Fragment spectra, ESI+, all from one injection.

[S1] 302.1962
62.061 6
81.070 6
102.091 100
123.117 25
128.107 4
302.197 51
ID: [M+H]+ of C15H27NO5; best candidate, uncertain: CC1(C)CC(OC(=O)CCC(=O)O)CC(C)(C)N1CCO. (p = 0.65). Observed at 0.7 min.
Assigned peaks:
62.061 = C2H8NO+
81.070 = C6H9+
102.091 = C5H12NO+
123.117 = C9H15+
128.107 = C7H14NO+
302.197 = C15H28NO5+ precursor
Candidates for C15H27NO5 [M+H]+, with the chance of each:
CC1(C)CC(OC(=O)CCC(=O)O)CC(C)(C)N1CCO 0.65
CC1(C)CC(O)CC(C)(C)N1CCOC(=O)CCC(=O)O 0.05
CCON1C(C)(C)CC(OC(=O)CCC(=O)O)CC1(C)C 0.04
CC(O)N1C(C)(C)CC(OC(=O)CCC(=O)O)CC1(C)C 0.03
other 0.23

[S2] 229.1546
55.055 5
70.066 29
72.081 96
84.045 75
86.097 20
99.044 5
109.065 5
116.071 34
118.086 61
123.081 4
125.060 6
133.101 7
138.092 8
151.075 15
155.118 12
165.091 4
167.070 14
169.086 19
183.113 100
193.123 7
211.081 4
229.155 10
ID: C11H21N2O3+; most likely C11H20N2O3 as [M+H]+. No structure assigned. Likely class: Carboxylic acids and derivatives. (p = 0.86). Observed at 0.8 min.
Assigned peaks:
55.055 = C4H7+
70.066 = C4H8N+
72.081 = C4H10N+
84.045 = C4H6NO+
86.097 = C5H12N+
99.044 = C5H7O2+
109.065 = C7H9O+
116.071 = C5H10NO2+
118.086 = C5H12NO2+
125.060 = C7H9O2+
133.101 = C10H13+ loss of CH8N2O3
138.092 = C8H12NO+ loss of C3H9NO2
151.075 = C9H11O2+ loss of C2H10N2O
155.118 = C8H15N2O+ loss of C3H6O2
169.086 = C9H13O3+ loss of C2H8N2
183.113 = C9H15N2O2+ loss of C2H6O
229.155 = C11H21N2O3+ precursor

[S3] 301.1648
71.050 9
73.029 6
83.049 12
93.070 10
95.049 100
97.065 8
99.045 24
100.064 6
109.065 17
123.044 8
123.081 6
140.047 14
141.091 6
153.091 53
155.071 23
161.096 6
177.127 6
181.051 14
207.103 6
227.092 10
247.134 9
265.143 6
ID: Tentative composition C15H25O6+. (p = 0.86). Observed at 2.2 min.
Assigned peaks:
71.050 = C4H7O+
73.029 = C3H5O2+
83.049 = C5H7O+
93.070 = C7H9+
95.049 = C6H7O+
97.065 = C6H9O+
99.045 = C5H7O2+
109.065 = C7H9O+
123.044 = C7H7O2+
140.047 = C7H8O3+•
141.091 = C8H13O2+
153.091 = C9H13O2+
155.071 = C8H11O3+
161.096 = C11H13O+
177.127 = C12H17O+
227.092 = C11H15O5+ loss of C4H10O
265.143 = C15H21O4+ loss of 2 H2O
Candidates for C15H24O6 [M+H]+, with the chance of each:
CC=COC1C(C2COC(C)(C)O2)OC2OC(C)(C)OC21 0.08
C=CCOC1C(C2COC(C)(C)O2)OC2OC(C)(C)OC21 0.06
CCOC(=O)CC1OC2CC3OCCCC3OC2CC1O 0.04
other 0.82

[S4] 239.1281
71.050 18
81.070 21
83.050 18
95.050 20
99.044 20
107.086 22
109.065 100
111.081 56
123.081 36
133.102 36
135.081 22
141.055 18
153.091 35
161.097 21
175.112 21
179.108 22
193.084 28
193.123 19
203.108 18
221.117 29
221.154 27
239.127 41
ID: Ion formula C13H19O4+; adduct and structure open. A better scan would help confirm this. (p = 0.96). Observed at 3.2 min.
Assigned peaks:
71.050 = C4H7O+
81.070 = C6H9+
83.050 = C5H7O+
95.050 = C6H7O+
99.044 = C5H7O2+
107.086 = C8H11+
109.065 = C7H9O+
111.081 = C7H11O+
133.102 = C10H13+
135.081 = C9H11O+
141.055 = C7H9O3+ loss of C6H10O
153.091 = C9H13O2+ loss of C4H6O2
161.097 = C11H13O+ loss of C2H6O3
175.112 = C12H15O+ loss of CH2O2 + H2O
179.108 = C11H15O2+ loss of C2H4O2
193.123 = C12H17O2+ loss of CH2O2
221.117 = C13H17O3+ loss of H2O
239.127 = C13H19O4+ precursor

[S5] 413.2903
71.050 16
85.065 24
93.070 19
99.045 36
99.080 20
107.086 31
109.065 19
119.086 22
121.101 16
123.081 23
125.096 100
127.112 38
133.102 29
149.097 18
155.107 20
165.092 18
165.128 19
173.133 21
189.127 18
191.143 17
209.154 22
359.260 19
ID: Tentative composition C23H41O6+. (p = 0.64). Observed at 3.3 min.
Assigned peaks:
71.050 = C4H7O+
85.065 = C5H9O+
93.070 = C7H9+
99.045 = C5H7O2+
99.080 = C6H11O+
107.086 = C8H11+
109.065 = C7H9O+
119.086 = C9H11+
121.101 = C9H13+
125.096 = C8H13O+
127.112 = C8H15O+
133.102 = C10H13+
149.097 = C10H13O+
155.107 = C9H15O2+
165.092 = C10H13O2+
165.128 = C11H17O+
173.133 = C13H17+
189.127 = C13H17O+
191.143 = C13H19O+
209.154 = C13H21O2+

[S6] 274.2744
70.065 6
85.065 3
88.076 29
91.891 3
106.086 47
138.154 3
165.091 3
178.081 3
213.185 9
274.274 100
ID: Tentatively Lauryldiethanolamine, CCCCCCCCCCCCN(CCO)CCO or a related isomer (C16H35NO2, [M+H]+). (p = 0.56). Observed at 4.4 min.
Assigned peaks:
70.065 = C4H8N+
85.065 = C5H9O+
88.076 = C4H10NO+
106.086 = C4H12NO2+
274.274 = C16H36NO2+ precursor
Candidates, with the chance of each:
Palmitic acid, CCCCCCCCCCCCCCCC(=O)O as [M+NH4]+ 0.30
Lauryldiethanolamine, CCCCCCCCCCCCN(CCO)CCO as [M+H]+ 0.28
other 0.42

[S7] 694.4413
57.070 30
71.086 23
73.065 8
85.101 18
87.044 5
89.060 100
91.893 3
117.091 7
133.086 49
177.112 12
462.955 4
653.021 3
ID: Tentatively CCCCCCCCCCCCCOCCOCCOCCOCCOCCOCCOCCOCCOCCOS(=O)(=O)O or a related isomer (C31H64O13S, [M+NH4]+). Likely class: Organic sulfuric acids and derivatives. (p = 0.52). Observed at 5.7 min.
Assigned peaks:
57.070 = C4H9+
71.086 = C5H11+
73.065 = C4H9O+
85.101 = C6H13+
87.044 = C4H7O2+
89.060 = C4H9O2+
117.091 = C6H13O2+
133.086 = C6H13O3+
177.112 = C8H17O4+
Candidates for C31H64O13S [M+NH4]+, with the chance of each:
CCCCCCCCCCCCCOCCOCCOCCOCCOCCOCCOCCOCCOCCOS(=O)(=O)O 0.44
other 0.56

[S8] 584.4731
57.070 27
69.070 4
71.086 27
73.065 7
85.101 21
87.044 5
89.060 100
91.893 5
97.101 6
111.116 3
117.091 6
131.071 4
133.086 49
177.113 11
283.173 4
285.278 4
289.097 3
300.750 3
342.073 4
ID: Tentatively CCCCCCCCCCCCCCOCCOCCOCCOCCOCCOCCOCCOCCO or a related isomer (C30H62O9, [M+NH4]+). Likely class: Organooxygen compounds. (p = 0.60). Observed at 6.0 min.
Assigned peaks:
57.070 = C4H9+
69.070 = C5H9+
71.086 = C5H11+
73.065 = C4H9O+
85.101 = C6H13+
87.044 = C4H7O2+
89.060 = C4H9O2+
97.101 = C7H13+
117.091 = C6H13O2+
131.071 = C6H11O3+
133.086 = C6H13O3+
177.113 = C8H17O4+
Candidates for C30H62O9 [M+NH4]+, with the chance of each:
CCCCCCCCCCCCCCOCCOCCOCCOCCOCCOCCOCCOCCO 0.60
other 0.40

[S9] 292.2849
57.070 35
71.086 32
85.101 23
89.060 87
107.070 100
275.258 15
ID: Tentatively 2-(2-dodecoxyethoxy)ethanol, CCCCCCCCCCCCOCCOCCO or a related isomer (C16H34O3, [M+NH4]+). Likely class: Organooxygen compounds. (p = 0.57). Observed at 6.0 min.
Assigned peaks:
57.070 = C4H9+
71.086 = C5H11+
85.101 = C6H13+
107.070 = C4H11O3+
275.258 = C16H35O3+ loss of NH3
Candidates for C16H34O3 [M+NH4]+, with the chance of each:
2-(2-dodecoxyethoxy)ethanol, CCCCCCCCCCCCOCCOCCO 0.57
other 0.43

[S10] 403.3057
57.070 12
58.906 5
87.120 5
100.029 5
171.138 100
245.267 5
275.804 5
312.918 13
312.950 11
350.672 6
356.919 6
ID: [M+H]+ of C22H42O6; best candidate, uncertain: Triethylene glycol bis(2-ethylhexanoate), CCCCC(CC)C(=O)OCCOCCOCCOC(=O)C(CC)CCCC. (p = 0.57). Observed at 6.6 min.
Assigned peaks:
57.070 = C4H9+
171.138 = C10H19O2+
Candidates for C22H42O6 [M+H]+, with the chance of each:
Triethylene glycol bis(2-ethylhexanoate), CCCCC(CC)C(=O)OCCOCCOCCOC(=O)C(CC)CCCC 0.57
2-[2-[2-(2-ethylhexanoyloxy)ethoxy]ethoxy]ethyl octanoate, CCCCCCCC(=O)OCCOCCOCCOC(=O)C(CC)CCCC 0.19
Span 40, CCCCCCCCCCCCCCCC(=O)OCC(O)C1OCC(O)C1O 0.03
other 0.21

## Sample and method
Sample origin: Homo sapiens
Instrument: Q Exactive
This injection: material: skin swab
Dataset: Pharm vs Control Skin study
Tags: Skin, Metabolomics, Drugs
Accession: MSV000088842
